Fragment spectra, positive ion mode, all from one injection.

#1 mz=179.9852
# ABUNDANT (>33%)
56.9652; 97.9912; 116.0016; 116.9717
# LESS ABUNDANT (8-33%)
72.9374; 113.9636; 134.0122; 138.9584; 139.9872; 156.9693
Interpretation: Reads as inorganic or metal-containing ion. Retention 362 s.

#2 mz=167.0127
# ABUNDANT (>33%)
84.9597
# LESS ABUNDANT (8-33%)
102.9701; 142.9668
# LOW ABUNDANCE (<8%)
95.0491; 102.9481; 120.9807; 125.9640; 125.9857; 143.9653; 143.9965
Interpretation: Reads as inorganic or metal-containing ion. Retention 351 s.

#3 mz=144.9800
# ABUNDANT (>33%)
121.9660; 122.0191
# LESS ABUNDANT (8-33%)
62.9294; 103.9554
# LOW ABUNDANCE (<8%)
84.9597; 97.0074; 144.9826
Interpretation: Reads as inorganic or metal-containing ion. Retention 352 s.

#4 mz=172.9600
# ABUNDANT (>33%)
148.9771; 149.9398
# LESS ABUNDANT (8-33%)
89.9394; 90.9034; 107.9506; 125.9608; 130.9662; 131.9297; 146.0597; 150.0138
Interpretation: Reads as inorganic or metal-containing ion. Retention 354 s.

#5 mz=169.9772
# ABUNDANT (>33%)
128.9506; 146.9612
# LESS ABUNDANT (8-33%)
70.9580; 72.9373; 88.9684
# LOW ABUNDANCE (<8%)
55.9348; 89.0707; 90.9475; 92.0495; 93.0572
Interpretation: Reads as inorganic or metal-containing ion. Retention 352 s.

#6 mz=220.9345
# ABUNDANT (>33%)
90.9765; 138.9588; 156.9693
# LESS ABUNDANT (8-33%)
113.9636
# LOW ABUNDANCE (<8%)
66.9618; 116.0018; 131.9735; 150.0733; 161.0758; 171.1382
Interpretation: Reads as inorganic or metal-containing ion. Retention 340 s.

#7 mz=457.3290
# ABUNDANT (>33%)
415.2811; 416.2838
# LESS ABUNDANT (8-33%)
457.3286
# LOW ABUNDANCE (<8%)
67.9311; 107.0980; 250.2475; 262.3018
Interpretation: Tentative composition C27H46NaO4+. Class: Steroids and steroid derivatives. Retention 344 s.
Fragment ions: 415.2811 C24H40NaO4+; 457.3286 precursor

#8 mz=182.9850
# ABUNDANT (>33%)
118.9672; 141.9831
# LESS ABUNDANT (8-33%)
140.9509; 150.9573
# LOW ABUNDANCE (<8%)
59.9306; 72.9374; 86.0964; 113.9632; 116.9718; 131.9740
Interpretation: Reads as inorganic or metal-containing ion. Retention 361 s.

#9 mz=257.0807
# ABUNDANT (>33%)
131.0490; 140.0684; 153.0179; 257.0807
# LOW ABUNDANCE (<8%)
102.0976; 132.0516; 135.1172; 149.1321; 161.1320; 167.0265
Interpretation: Likely formula C15H12O4 ([M+H]+, ion C15H13O4+). This scan alone may not settle the call. Retention 302 s.
Chance of each structure for C15H12O4 [M+H]+: O=C1CC(=C2C=CCC=C2)Oc2cc(O)cc(O)c21 (in silico): 11%; O=C1C=C(O)CC(=O)C1=C(O)C=Cc1ccccc1 (in silico): 7%; other: 82%
Fragment ions: 131.0490 C9H7O+; 153.0179 C7H5O4+; 257.0807 precursor

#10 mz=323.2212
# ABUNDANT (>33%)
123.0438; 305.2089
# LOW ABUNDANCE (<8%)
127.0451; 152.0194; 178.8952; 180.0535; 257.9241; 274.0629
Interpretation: Tentative composition C19H31O4+. Retention 341 s.
Chance of each structure for C19H30O4 [M+H]+: 1-(3,5-dihydroxyphenyl)-12-hydroxytridecan-2-one, CC(O)CCCCCCCCCC(=O)Cc1cc(O)cc(O)c1: 20%; 13-(3,5-dihydroxyphenyl)-12-hydroxytridecan-6-one, CCCCCC(=O)CCCCCC(O)Cc1cc(O)cc(O)c1: 7%; other: 73%
Fragment ions: 123.0438 C7H7O2+

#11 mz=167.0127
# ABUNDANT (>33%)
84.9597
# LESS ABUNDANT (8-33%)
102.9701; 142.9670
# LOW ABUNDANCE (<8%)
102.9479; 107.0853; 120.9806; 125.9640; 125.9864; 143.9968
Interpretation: Reads as inorganic or metal-containing ion. Retention 295 s.

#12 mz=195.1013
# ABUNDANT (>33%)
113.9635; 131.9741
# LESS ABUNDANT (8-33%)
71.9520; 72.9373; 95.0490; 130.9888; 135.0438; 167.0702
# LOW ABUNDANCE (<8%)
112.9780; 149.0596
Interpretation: Likely formula C11H14O3 ([M+H]+, ion C11H15O3+). Much of the strong signal is not assigned to this ion. Retention 331 s.

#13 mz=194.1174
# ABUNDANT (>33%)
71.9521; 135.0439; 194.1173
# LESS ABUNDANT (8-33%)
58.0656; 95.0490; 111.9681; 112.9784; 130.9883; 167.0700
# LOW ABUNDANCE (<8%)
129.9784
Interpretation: Likely formula C11H16NO2 ([M]+, ion C11H16NO2+). Retention 331 s.
Chance of each structure for C11H16NO2 [M]+: (4-carboxyphenyl)methyl-trimethylazanium, C[N+](C)(C)Cc1ccc(C(=O)O)cc1: 48%; (3-carboxyphenyl)methyl-trimethylazanium, C[N+](C)(C)Cc1cccc(C(=O)O)c1: 3%; other: 49%
Fragment ions: 58.0656 C3H8N+; 95.0490 C6H7O+; 135.0439 C8H7O2+; 194.1173 precursor

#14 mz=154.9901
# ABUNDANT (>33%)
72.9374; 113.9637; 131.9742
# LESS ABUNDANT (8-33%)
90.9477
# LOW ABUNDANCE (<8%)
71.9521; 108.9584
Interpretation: Reads as inorganic or metal-containing ion. Retention 315 s.

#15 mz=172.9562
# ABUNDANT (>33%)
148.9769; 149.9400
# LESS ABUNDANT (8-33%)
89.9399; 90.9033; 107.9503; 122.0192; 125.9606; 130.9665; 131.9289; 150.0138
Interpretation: Reads as inorganic or metal-containing ion. Retention 339 s.

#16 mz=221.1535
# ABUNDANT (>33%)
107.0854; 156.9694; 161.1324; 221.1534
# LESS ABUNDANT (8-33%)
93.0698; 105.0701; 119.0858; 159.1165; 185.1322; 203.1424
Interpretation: Likely formula C14H20O2 ([M+H]+, ion C14H21O2+). Retention 344 s.
Chance of each structure for C14H20O2 [M+H]+: C=C1CCCC2(C)CC3OC(=O)CC3CC12: 10%; other: 90%
Fragment ions: 93.0698 C7H9+; 105.0701 C8H9+; 107.0854 C8H11+; 119.0858 C9H11+; 159.1165 C12H15+; 161.1324 C12H17+; 185.1322 C14H17+; 203.1424 C14H19O+; 221.1534 precursor

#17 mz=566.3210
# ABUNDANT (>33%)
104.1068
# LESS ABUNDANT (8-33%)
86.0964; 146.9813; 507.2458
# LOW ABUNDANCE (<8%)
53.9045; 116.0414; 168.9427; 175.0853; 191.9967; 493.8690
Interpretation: Tentatively the lipid LPC 20:4 (C28H50NO7P, [M+Na]+). Retention 363 s.
Fragment ions: 86.0964 C5H12N+; 104.1068 C5H14NO+; 146.9813 C2H5NaO4P+

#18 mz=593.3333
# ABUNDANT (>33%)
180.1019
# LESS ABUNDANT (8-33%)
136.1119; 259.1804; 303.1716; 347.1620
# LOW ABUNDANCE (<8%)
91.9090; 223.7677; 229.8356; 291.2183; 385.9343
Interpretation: [M+H]+ of C33H44N4O6; best candidate, uncertain: Urobilinogen, CCC1=C(C)C(Cc2[nH]c(Cc3[nH]c(CC4NC(=O)C(C)=C4CC)c(C)c3CCC(=O)O)c(CCC(=O)O)c2C)NC1=O. Class: Tetrapyrroles and derivatives. Retention 300 s.
Chance of each structure for C33H44N4O6 [M+H]+: Urobilinogen, CCC1=C(C)C(Cc2[nH]c(Cc3[nH]c(CC4NC(=O)C(C)=C4CC)c(C)c3CCC(=O)O)c(CCC(=O)O)c2C)NC1=O: 55%; CCC1=C(C)C(Cc2[nH]c(Cc3[nH]c(CC4NC(=O)C(CC)=C4C)c(C)c3CCC(=O)O)c(CCC(=O)O)c2C)NC1=O: 8%; other: 37%
Fragment ions: 136.1119 C9H14N+; 180.1019 C10H14NO2+; 259.1804 C16H23N2O+; 291.2183 C16H27N4O+

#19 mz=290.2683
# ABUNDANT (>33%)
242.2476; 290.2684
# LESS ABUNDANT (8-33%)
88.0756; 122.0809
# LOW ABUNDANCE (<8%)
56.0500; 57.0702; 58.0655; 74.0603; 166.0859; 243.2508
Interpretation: Likely formula C16H35NO3 ([M+H]+, ion C16H36NO3+). Retention 308 s.
Chance of each structure for C16H35NO3 [M+H]+: N,N-bis(2-hydroxyethyl)dodecan-1-amine oxide, CCCCCCCCCCCC[N+]([O-])(CCO)CCO: 49%; other: 51%
Fragment ions: 56.0500 C3H6N+; 57.0702 C4H9+; 58.0655 C3H8N+; 74.0603 C3H8NO+; 88.0756 C4H10NO+; 122.0809 C4H12NO3+; 242.2476 C15H32NO+; 290.2684 precursor

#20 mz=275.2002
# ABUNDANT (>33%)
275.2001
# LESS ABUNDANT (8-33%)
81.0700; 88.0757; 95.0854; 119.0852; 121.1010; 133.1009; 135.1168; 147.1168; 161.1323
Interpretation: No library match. No formula scored well. Small ions: 161.1323 C12H17+, 147.1168 C11H15+, 135.1168 C10H15+, 133.1009 C10H13+, 121.1010 C9H13+, 119.0852 C9H11+, 95.0854 C7H11+, 81.0700 C6H9+. Retention 308 s.

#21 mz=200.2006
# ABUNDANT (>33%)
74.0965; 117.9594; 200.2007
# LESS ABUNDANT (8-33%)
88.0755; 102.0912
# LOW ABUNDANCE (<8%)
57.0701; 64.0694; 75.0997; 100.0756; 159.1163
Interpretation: Likely formula C12H25NO ([M+H]+, ion C12H26NO+). Class: Fatty Acyls. Retention 358 s.
Chance of each structure for C12H25NO [M+H]+: N,N-diethyloctanamide, CCCCCCCC(=O)N(CC)CC: 9%; Dodecanamide, CCCCCCCCCCCC(N)=O: 7%; other: 84%
Fragment ions: 57.0701 C4H9+; 74.0965 C4H12N+; 88.0755 C4H10NO+; 100.0756 C5H10NO+; 102.0912 C5H12NO+; 200.2007 precursor

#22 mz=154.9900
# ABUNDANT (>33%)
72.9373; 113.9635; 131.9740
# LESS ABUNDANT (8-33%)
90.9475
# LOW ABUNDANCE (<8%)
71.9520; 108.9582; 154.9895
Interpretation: Reads as inorganic or metal-containing ion. Retention 349 s.

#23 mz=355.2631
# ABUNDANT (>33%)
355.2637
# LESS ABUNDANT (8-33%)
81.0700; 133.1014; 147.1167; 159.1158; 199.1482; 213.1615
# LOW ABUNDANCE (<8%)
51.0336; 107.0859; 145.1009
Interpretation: Ion formula C24H35O2+; adduct and structure open. This scan alone may not settle the call. Retention 355 s.
Chance of each structure: C=CC=C1CCC2C3CC=C4CC(OC(C)=O)CCC4(C)C3CCC12C as [M+H]+: 9%; 7alpha,12alpha-Dihydroxy-5beta-chol-3-en-24-oic Acid, CC(CCC(=O)O)C1CCC2C3C(O)CC4C=CCCC4(C)C3CC(O)C12C as [M+H-2H2O]+: 3%; other: 88%
Fragment ions: 81.0700 C6H9+; 107.0859 C8H11+; 133.1014 C10H13+; 145.1009 C11H13+; 147.1167 C11H15+; 159.1158 C12H15+; 199.1482 C15H19+; 355.2637 precursor

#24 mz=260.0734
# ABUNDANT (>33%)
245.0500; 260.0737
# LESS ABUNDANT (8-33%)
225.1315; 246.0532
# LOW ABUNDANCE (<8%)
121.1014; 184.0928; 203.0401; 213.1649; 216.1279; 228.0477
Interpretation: Tentative composition C14H14NO2S+. Retention 347 s.
Fragment ions: 245.0500 C13H11NO2S+•; 260.0737 precursor

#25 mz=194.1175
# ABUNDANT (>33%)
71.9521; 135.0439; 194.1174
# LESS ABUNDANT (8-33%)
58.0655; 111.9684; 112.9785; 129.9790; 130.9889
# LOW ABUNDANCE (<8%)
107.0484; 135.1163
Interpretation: Likely formula C11H16NO2 ([M]+, ion C11H16NO2+). Retention 295 s.

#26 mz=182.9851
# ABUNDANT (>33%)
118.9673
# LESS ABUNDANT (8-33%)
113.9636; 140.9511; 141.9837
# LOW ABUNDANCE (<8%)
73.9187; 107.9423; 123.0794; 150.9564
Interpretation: Reads as inorganic or metal-containing ion. Retention 296 s.

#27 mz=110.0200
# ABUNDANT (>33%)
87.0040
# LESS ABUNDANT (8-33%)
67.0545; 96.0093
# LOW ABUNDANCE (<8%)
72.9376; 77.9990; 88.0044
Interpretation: Likely magnesium adduct ion: MgC2H4N3O+. This scan alone may not settle the call. Retention 322 s.

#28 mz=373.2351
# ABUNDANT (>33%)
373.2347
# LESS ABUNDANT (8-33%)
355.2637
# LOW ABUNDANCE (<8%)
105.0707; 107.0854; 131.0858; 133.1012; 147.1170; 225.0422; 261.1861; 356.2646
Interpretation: Tentative composition C21H34NaO4+. Retention 304 s.

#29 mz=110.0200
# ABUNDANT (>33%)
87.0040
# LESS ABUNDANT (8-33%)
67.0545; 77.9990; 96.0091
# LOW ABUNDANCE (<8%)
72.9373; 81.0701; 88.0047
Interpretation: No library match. No formula scored well. Retention 347 s.

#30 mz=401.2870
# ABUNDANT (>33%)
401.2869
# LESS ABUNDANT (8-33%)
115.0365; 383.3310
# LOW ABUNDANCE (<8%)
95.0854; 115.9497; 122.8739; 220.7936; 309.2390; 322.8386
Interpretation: Tentative composition C20H42NaO6+. This spectrum alone may not be enough to confirm it. Retention 362 s.
Fragment ions: 95.0854 C7H11+; 115.0365 C3H8NaO3+; 309.2390 C17H34NaO3+; 401.2869 precursor

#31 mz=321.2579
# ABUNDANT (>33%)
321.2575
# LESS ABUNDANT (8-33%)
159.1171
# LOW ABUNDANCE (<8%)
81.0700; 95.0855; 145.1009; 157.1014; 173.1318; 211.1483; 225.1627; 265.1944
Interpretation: Tentative composition C24H33+. Retention 304 s.
Chance of each structure for C24H36O2 [M+H-2H2O]+: CC12CCC(O)CC1=CC(O)C1C2CCC2(C)C(C3=CCCC3)CCC12: 30%; CC#CC(C)(O)C1CCC2C3CC=C4CC(O)CCC4(C)C3CCC21C: 7%; CC12CCC(C3=CCCC3)CC1=CC(O)C1C2CCC2(C)C(O)CCC12: 7%; C=CCC1(O)CC2C3CC=C4CC(O)CCC4(C)C3CCC2(C)C1=CC: 4%; other: 52%
Fragment ions: 81.0700 C6H9+; 95.0855 C7H11+; 145.1009 C11H13+; 157.1014 C12H13+; 159.1171 C12H15+; 173.1318 C13H17+; 211.1483 C16H19+; 225.1627 C17H21+; 265.1944 C20H25+; 321.2575 precursor

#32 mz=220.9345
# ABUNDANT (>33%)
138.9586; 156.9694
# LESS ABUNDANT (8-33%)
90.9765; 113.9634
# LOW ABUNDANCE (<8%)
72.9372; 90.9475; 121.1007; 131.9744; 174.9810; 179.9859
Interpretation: Reads as inorganic or metal-containing ion. Retention 368 s.

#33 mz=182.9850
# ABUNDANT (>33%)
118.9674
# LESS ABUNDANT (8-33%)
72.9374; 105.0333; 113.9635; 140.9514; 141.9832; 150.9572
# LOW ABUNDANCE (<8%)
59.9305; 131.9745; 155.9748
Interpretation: Reads as inorganic or metal-containing ion. Retention 329 s.

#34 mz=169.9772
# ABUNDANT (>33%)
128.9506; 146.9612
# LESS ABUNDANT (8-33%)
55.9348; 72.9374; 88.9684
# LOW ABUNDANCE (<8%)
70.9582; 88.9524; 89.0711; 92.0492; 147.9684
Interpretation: Reads as inorganic or metal-containing ion. Retention 315 s.

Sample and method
Sample origin: Rattus
Mass spectrometer: Q Exactive
Preparation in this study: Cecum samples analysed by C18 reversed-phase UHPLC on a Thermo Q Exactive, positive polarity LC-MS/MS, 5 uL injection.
Material: cecum
Method: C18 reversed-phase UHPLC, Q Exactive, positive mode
Dataset: SEED - Rat Cecum
MassIVE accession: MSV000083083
